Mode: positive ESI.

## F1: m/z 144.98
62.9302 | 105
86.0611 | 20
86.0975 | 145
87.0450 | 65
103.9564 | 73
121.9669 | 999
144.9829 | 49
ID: Formula: undetermined. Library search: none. RT = 2.2 min

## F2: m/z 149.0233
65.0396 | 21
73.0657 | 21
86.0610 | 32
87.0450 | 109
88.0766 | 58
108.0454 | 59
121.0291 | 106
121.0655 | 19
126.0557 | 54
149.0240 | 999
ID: Low-mass fragments fit 87.0450 C4H7O2+, 86.0610 C4H8NO+. Formula: undetermined. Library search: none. RT = 2.2 min

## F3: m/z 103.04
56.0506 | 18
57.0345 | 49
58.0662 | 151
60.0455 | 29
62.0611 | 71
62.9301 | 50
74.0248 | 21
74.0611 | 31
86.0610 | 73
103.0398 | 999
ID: Formula: undetermined. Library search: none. RT = 2.3 min

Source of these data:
Organism or sample type: Avena barbata
MS platform: Q Exactive
Preparation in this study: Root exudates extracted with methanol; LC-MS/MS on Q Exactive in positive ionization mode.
Material: root exudate
Method: positive mode, MS/MS, Q Exactive
Extract: methanol
Time: 12 weeks
Setting: hydroponic culture
Study: Avena barbata exudates at different growth stages
